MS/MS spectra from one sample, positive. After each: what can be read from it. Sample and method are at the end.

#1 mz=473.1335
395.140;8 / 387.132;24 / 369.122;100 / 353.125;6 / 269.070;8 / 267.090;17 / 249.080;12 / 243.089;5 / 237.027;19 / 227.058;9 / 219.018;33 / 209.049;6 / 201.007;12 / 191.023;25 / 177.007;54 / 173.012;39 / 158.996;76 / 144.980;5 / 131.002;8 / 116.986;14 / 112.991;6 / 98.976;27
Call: Best ion formula, uncertain: C26H21N2O7+. This ion alone may not settle the call. Elutes at 4.9 min.
Peaks: 237.027 C10H7NO6+• | 249.080 C16H11NO2+• | 267.090 C16H13NO3+• | 369.122 C23H17N2O3+ | 395.140 C25H19N2O3+ (loss of CH2O4)

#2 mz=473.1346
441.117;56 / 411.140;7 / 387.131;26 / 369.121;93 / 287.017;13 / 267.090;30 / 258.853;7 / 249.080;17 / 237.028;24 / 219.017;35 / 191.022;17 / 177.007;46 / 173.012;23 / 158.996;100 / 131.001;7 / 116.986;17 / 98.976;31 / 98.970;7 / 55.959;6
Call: Best ion formula, uncertain: C26H21N2O7+. This ion alone may not settle the call. Elutes at 4.9 min.

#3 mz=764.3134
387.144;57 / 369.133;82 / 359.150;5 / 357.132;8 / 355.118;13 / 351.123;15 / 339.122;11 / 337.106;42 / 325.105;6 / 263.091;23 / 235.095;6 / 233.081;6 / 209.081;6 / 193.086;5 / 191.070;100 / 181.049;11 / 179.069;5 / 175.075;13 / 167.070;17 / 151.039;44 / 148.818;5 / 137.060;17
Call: Tentatively COc1cc(C2OC(c3cc(OC)c(OC(CO)C(O)c4ccc(OC5OC(CO)C(O)C(O)C5O)c(OC)c4)c(OC)c3)C3COCC23)ccc1O or a related isomer (C37H46O16, [M+NH4]+). Elutes at 5.0 min.
Peaks: 137.060 C8H9O2+ | 151.039 C8H7O3+ | 167.070 C9H11O3+ | 175.075 C11H11O2+ | 181.049 C9H9O4+ | 191.070 C11H11O3+ | 193.086 C11H13O3+ | 209.081 C11H13O4+ | 233.081 C13H13O4+ | 263.091 C14H15O5+ | 337.106 C20H17O5+ | 339.122 C20H19O5+ | 351.123 C21H19O5+ | 355.118 C20H19O6+ | 357.132 C20H21O6+ | 359.150 C20H23O6+ | 369.133 C21H21O6+ | 387.144 C21H23O7+

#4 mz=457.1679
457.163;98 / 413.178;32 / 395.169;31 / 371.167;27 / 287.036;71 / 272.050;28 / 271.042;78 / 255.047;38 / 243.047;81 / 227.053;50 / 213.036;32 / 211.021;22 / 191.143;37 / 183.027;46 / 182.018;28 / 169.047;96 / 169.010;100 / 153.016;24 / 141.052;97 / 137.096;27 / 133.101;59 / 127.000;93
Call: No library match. Candidate ion formulas, none certain: C19H30NaO11+, score 0.75. The first would be C19H30O11 as [M+Na]+. If C19H30NaO11+: assigned ions: 413.178 C18H30NaO9+, 395.169 C18H28NaO8+, 371.167 C16H28NaO8+, 287.036 C9H12NaO9+, 271.042 C9H12NaO8+, 255.047 C9H12NaO7+, 243.047 C8H12NaO7+, 227.053 C8H12NaO6+, 213.036 C7H10NaO6+, 211.021 C7H8NaO6+, 191.143 C13H19O+, 183.027 C6H8NaO5+, 169.047 C6H10NaO4+, 169.010 C5H6NaO5+, 153.016 C5H6NaO4+, 141.052 C5H10NaO3+, 137.096 C9H13O+, 133.101 C10H13+, 127.000 C3H4NaO4+. Losses from the precursor: CO2 to 413.178, C3H2O3 to 371.167. Elutes at 5.0 min.

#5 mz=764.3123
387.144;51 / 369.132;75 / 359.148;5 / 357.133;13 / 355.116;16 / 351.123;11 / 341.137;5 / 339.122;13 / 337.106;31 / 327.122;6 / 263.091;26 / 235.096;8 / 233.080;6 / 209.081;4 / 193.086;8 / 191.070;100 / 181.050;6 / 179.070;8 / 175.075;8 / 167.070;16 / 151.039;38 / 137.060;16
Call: Tentatively COc1cc(C2OC(c3cc(OC)c(OC(CO)C(O)c4ccc(OC5OC(CO)C(O)C(O)C5O)c(OC)c4)c(OC)c3)C3COCC23)ccc1O or a related isomer (C37H46O16, [M+NH4]+). Elutes at 5.0 min.
Peaks: 137.060 C8H9O2+ | 151.039 C8H7O3+ | 167.070 C9H11O3+ | 175.075 C11H11O2+ | 179.070 C10H11O3+ | 181.050 C9H9O4+ | 191.070 C11H11O3+ | 193.086 C11H13O3+ | 209.081 C11H13O4+ | 233.080 C13H13O4+ | 235.096 C13H15O4+ | 263.091 C14H15O5+ | 327.122 C19H19O5+ | 337.106 C20H17O5+ | 339.122 C20H19O5+ | 341.137 C20H21O5+ | 351.123 C21H19O5+ | 355.116 C20H19O6+ | 357.133 C20H21O6+ | 359.148 C20H23O6+ | 369.132 C21H21O6+ | 387.144 C21H23O7+

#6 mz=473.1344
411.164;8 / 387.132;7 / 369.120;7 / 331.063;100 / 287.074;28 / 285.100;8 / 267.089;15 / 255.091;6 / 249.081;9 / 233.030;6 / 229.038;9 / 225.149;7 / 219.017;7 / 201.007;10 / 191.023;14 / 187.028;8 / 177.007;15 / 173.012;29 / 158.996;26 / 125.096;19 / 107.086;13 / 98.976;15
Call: Best ion formula, uncertain: C26H21N2O7+. This ion alone may not settle the call. Elutes at 5.0 min.
Peaks: 107.086 C8H11+ | 255.091 C18H11N2+ | 267.089 C16H13NO3+•

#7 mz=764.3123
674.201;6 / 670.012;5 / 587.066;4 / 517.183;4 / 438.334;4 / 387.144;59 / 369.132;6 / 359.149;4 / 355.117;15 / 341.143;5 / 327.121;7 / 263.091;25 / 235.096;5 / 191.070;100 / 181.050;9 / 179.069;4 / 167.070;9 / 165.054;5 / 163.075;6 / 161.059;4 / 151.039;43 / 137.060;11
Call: Tentatively COc1cc(C2OC(c3cc(OC)c(OC(CO)C(O)c4ccc(OC5OC(CO)C(O)C(O)C5O)c(OC)c4)c(OC)c3)C3COCC23)ccc1O or a related isomer (C37H46O16, [M+NH4]+). Elutes at 5.1 min.
Peaks: 137.060 C8H9O2+ | 151.039 C8H7O3+ | 161.059 C10H9O2+ | 163.075 C10H11O2+ | 165.054 C9H9O3+ | 167.070 C9H11O3+ | 181.050 C9H9O4+ | 191.070 C11H11O3+ | 235.096 C13H15O4+ | 263.091 C14H15O5+ | 327.121 C19H19O5+ | 341.143 C13H25O10+ | 355.117 C20H19O6+ | 359.149 C20H23O6+ | 369.132 C21H21O6+ | 387.144 C21H23O7+

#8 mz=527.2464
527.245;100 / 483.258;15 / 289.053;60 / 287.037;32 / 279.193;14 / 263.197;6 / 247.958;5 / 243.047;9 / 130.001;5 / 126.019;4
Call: C24H40NaO11+; most likely C24H40O11 as [M+Na]+. No structure assigned. Elutes at 5.1 min.
Peaks: 243.047 C8H12NaO7+ | 279.193 C15H28NaO3+ | 287.037 C9H12NaO9+ | 289.053 C9H14NaO9+ | 483.258 C23H40NaO9+ (loss of CO2) | 527.245 C24H40NaO11+ precursor

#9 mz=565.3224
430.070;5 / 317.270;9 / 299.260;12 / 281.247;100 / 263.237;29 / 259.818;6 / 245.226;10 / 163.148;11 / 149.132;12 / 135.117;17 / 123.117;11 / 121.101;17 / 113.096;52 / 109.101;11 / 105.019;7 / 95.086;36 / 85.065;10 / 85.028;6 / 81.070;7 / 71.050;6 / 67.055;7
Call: Best ion formula, uncertain: C27H49O12+. This ion alone may not settle the call. Elutes at 5.2 min.
Peaks: 67.055 C5H7+ | 71.050 C4H7O+ | 81.070 C6H9+ | 85.028 C4H5O2+ | 85.065 C5H9O+ | 95.086 C7H11+ | 105.019 C3H5O4+ | 109.101 C8H13+ | 113.096 C7H13O+ | 121.101 C9H13+ | 123.117 C9H15+ | 135.117 C10H15+ | 149.132 C11H17+ | 163.148 C12H19+ | 245.226 C18H29+ | 263.237 C18H31O+ | 281.247 C18H33O2+ | 299.260 C18H35O3+ | 317.270 C18H37O4+

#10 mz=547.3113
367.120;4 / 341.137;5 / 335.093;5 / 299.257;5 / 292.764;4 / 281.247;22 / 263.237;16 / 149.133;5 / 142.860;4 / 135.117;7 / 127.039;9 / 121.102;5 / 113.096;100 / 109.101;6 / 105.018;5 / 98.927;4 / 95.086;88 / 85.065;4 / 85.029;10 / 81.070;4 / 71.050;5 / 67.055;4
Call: Best ion formula, uncertain: C27H47O11+. Elutes at 5.3 min.
Peaks: 71.050 C4H7O+ | 85.029 C4H5O2+ | 95.086 C7H11+ | 105.018 C3H5O4+ | 109.101 C8H13+ | 113.096 C7H13O+ | 121.102 C9H13+ | 127.039 C6H7O3+ | 135.117 C10H15+ | 149.133 C11H17+ | 263.237 C18H31O+ | 281.247 C18H33O2+ | 299.257 C18H35O3+

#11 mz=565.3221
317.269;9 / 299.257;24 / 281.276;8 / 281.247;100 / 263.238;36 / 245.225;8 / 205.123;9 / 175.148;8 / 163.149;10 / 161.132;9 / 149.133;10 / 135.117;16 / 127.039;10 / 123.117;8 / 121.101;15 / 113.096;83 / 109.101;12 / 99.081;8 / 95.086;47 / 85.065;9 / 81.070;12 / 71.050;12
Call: Best ion formula, uncertain: C27H49O12+. This ion alone may not settle the call. Elutes at 5.3 min.
Peaks: 71.050 C4H7O+ | 81.070 C6H9+ | 85.065 C5H9O+ | 95.086 C7H11+ | 99.081 C6H11O+ | 109.101 C8H13+ | 113.096 C7H13O+ | 121.101 C9H13+ | 123.117 C9H15+ | 127.039 C6H7O3+ | 135.117 C10H15+ | 149.133 C11H17+ | 161.132 C12H17+ | 163.149 C12H19+ | 175.148 C13H19+ | 205.123 C13H17O2+ | 245.225 C18H29+ | 263.238 C18H31O+ | 281.247 C18H33O2+ | 299.257 C18H35O3+ | 317.269 C18H37O4+

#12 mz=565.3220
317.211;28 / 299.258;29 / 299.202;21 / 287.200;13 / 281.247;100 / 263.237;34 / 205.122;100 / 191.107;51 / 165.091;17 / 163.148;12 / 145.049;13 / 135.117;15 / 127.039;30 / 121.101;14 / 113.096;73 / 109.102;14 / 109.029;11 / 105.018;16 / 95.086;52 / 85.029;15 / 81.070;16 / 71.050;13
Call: C27H49O12+; most likely C27H48O12 as [M+H]+. No structure assigned. This scan alone may not settle the call. Elutes at 5.3 min.
Peaks: 71.050 C4H7O+ | 81.070 C6H9+ | 85.029 C4H5O2+ | 95.086 C7H11+ | 105.018 C3H5O4+ | 109.029 C6H5O2+ | 109.102 C8H13+ | 113.096 C7H13O+ | 121.101 C9H13+ | 127.039 C6H7O3+ | 135.117 C10H15+ | 145.049 C6H9O4+ | 163.148 C12H19+ | 165.091 C10H13O2+ | 191.107 C12H15O2+ | 205.122 C13H17O2+ | 263.237 C18H31O+ | 281.247 C18H33O2+ | 287.200 C19H27O2+ | 299.202 C20H27O2+ | 299.258 C18H35O3+
Possible structures for C27H48O12 [M+H]+ (probability): 0.27 Dendronobiloside a, CC(C)C1CCC2(C)C(COC3OC(CO)C(O)C(O)C3O)CCC2C1COC1OC(CO)C(O)C(O)C1O | 0.73 not listed

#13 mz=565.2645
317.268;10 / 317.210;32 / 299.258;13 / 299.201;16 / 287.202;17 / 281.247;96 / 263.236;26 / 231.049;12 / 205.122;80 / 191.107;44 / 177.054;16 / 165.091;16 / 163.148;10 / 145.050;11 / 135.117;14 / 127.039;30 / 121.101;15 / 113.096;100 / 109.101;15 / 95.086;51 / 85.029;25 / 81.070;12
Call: C29H41O11+; most likely C29H40O11 as [M+H]+. No structure assigned. Elutes at 5.3 min.
Peaks: 81.070 C6H9+ | 85.029 C4H5O2+ | 95.086 C7H11+ | 109.101 C8H13+ | 113.096 C7H13O+ | 121.101 C9H13+ | 127.039 C6H7O3+ | 135.117 C10H15+ | 145.050 C6H9O4+ | 163.148 C12H19+ | 165.091 C10H13O2+ | 177.054 C10H9O3+ | 191.107 C12H15O2+ | 205.122 C13H17O2+ | 231.049 C9H11O7+ | 263.236 C18H31O+ | 281.247 C18H33O2+ | 287.202 C19H27O2+ | 299.201 C20H27O2+ | 299.258 C18H35O3+ | 317.210 C20H29O3+

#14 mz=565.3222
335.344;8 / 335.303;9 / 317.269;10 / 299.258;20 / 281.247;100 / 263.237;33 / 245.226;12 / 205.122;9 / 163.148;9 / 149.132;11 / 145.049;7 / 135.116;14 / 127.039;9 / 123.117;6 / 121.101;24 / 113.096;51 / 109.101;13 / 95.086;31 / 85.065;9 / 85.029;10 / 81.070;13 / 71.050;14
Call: C27H49O12+; most likely C27H48O12 as [M+H]+. No structure assigned. This scan alone may not settle the call. Elutes at 5.4 min.
Peaks: 71.050 C4H7O+ | 81.070 C6H9+ | 85.029 C4H5O2+ | 85.065 C5H9O+ | 95.086 C7H11+ | 109.101 C8H13+ | 113.096 C7H13O+ | 121.101 C9H13+ | 123.117 C9H15+ | 127.039 C6H7O3+ | 135.116 C10H15+ | 145.049 C6H9O4+ | 149.132 C11H17+ | 163.148 C12H19+ | 205.122 C13H17O2+ | 245.226 C18H29+ | 263.237 C18H31O+ | 281.247 C18H33O2+ | 299.258 C18H35O3+ | 317.269 C18H37O4+
Possible structures for C27H48O12 [M+H]+ (probability): 0.27 Dendronobiloside a, CC(C)C1CCC2(C)C(COC3OC(CO)C(O)C(O)C3O)CCC2C1COC1OC(CO)C(O)C(O)C1O | 0.73 not listed

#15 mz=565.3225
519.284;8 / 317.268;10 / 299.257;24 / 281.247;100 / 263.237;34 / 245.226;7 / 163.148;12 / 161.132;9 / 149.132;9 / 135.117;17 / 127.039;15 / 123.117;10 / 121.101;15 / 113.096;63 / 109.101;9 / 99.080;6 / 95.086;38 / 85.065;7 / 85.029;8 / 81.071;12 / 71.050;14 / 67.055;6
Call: C27H49O12+; most likely C27H48O12 as [M+H]+. No structure assigned. This scan alone may not settle the call. Elutes at 5.4 min.
Peaks: 67.055 C5H7+ | 71.050 C4H7O+ | 81.071 C6H9+ | 85.029 C4H5O2+ | 85.065 C5H9O+ | 95.086 C7H11+ | 99.080 C6H11O+ | 109.101 C8H13+ | 113.096 C7H13O+ | 121.101 C9H13+ | 123.117 C9H15+ | 127.039 C6H7O3+ | 135.117 C10H15+ | 149.132 C11H17+ | 161.132 C12H17+ | 163.148 C12H19+ | 245.226 C18H29+ | 263.237 C18H31O+ | 281.247 C18H33O2+ | 299.257 C18H35O3+ | 317.268 C18H37O4+
Possible structures for C27H48O12 [M+H]+ (probability): 0.27 Dendronobiloside a, CC(C)C1CCC2(C)C(COC3OC(CO)C(O)C(O)C3O)CCC2C1COC1OC(CO)C(O)C(O)C1O | 0.73 not listed

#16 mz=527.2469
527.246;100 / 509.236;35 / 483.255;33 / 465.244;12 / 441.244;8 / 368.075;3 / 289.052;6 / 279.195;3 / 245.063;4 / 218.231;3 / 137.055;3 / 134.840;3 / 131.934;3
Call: C24H40NaO11+; most likely C24H40O11 as [M+Na]+. No structure assigned. Elutes at 5.4 min.
Peaks: 245.063 C8H14NaO7+ | 289.052 C9H14NaO9+ | 465.244 C23H38NaO8+ (loss of CH2O3) | 483.255 C23H40NaO9+ (loss of CO2) | 509.236 C24H38NaO10+ (loss of H2O) | 527.246 C24H40NaO11+ precursor

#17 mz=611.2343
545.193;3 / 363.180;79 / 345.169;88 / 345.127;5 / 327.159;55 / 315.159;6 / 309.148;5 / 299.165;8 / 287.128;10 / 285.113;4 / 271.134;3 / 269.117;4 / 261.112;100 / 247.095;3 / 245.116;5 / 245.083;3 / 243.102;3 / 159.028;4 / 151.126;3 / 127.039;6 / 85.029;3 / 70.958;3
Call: C29H39O14+; most likely C29H38O14 as [M+H]+. No structure assigned. Elutes at 5.4 min.
Peaks: 127.039 C6H7O3+ | 261.112 C15H17O4+ | 269.117 C17H17O3+ | 287.128 C17H19O4+ | 299.165 C19H23O3+ | 309.148 C20H21O3+ | 315.159 C19H23O4+ | 327.159 C20H23O4+ | 345.169 C20H25O5+ | 363.180 C20H27O6+

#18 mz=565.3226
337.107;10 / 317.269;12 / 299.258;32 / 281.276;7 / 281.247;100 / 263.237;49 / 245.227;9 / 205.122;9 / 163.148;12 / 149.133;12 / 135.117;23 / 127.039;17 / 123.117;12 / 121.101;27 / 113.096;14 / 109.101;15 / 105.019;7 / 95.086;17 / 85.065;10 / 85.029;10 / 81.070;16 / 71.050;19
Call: C27H49O12+; most likely C27H48O12 as [M+H]+. No structure assigned. This scan alone may not settle the call. Elutes at 5.4 min.
Peaks: 71.050 C4H7O+ | 81.070 C6H9+ | 85.029 C4H5O2+ | 85.065 C5H9O+ | 95.086 C7H11+ | 105.019 C3H5O4+ | 109.101 C8H13+ | 113.096 C7H13O+ | 121.101 C9H13+ | 123.117 C9H15+ | 127.039 C6H7O3+ | 135.117 C10H15+ | 149.133 C11H17+ | 163.148 C12H19+ | 205.122 C13H17O2+ | 245.227 C18H29+ | 263.237 C18H31O+ | 281.247 C18H33O2+ | 299.258 C18H35O3+ | 317.269 C18H37O4+
Possible structures for C27H48O12 [M+H]+ (probability): 0.27 Dendronobiloside a, CC(C)C1CCC2(C)C(COC3OC(CO)C(O)C(O)C3O)CCC2C1COC1OC(CO)C(O)C(O)C1O | 0.73 not listed

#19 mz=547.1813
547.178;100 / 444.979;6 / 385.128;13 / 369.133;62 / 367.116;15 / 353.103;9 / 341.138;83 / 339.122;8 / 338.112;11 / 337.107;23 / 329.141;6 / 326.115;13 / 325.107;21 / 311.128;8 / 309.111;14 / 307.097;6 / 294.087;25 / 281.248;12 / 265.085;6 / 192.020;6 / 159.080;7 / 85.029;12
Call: Best ion formula, uncertain: C27H31O12+. Elutes at 5.4 min.
Peaks: 85.029 C4H5O2+ | 159.080 C11H11O+ | 265.085 C17H13O3+ | 307.097 C19H15O4+ | 311.128 C19H19O4+ | 325.107 C19H17O5+ | 326.115 C19H18O5+• | 337.107 C20H17O5+ | 339.122 C20H19O5+ | 341.138 C20H21O5+ | 353.103 C20H17O6+ | 369.133 C21H21O6+ | 385.128 C21H21O7+ | 547.178 C27H31O12+ precursor

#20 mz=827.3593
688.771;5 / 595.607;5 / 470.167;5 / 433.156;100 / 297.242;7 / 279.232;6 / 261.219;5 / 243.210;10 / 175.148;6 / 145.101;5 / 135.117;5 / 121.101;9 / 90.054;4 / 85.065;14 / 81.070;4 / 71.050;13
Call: Best ion formula, uncertain: C38H61NaO16P+. This ion alone may not settle the call. Elutes at 5.5 min.
Peaks: 71.050 C4H7O+ | 81.070 C6H9+ | 85.065 C5H9O+ | 121.101 C9H13+ | 135.117 C10H15+ | 145.101 C11H13+ | 175.148 C13H19+ | 243.210 C18H27+ | 261.219 C16H30NaO+ | 279.232 C18H31O2+ | 297.242 C18H33O3+

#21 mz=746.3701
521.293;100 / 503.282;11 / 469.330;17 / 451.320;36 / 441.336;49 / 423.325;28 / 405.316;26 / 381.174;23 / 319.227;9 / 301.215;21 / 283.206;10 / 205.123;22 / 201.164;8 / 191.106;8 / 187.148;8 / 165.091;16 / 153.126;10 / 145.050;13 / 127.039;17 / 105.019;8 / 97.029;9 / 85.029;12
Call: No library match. Candidate ion formulas, none certain: C46H52NO8+, score 0.16; C34H56N3O15+, score 0.11. Fragments with one fitting formula: 105.019 C3H5O4+, 97.029 C5H5O2+, 85.029 C4H5O2+. Elutes at 5.6 min.

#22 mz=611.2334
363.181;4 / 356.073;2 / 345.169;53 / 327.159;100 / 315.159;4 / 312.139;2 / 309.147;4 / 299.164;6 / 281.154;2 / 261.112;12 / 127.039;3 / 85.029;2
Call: C29H39O14+; most likely C29H38O14 as [M+H]+. No structure assigned. Elutes at 5.6 min.
Peaks: 261.112 C15H17O4+ | 299.164 C19H23O3+ | 327.159 C20H23O4+ | 345.169 C20H25O5+ | 363.181 C20H27O6+

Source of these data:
Species: Melissa officinalis
Mass spectrometer: Orbitrap Fusion
Run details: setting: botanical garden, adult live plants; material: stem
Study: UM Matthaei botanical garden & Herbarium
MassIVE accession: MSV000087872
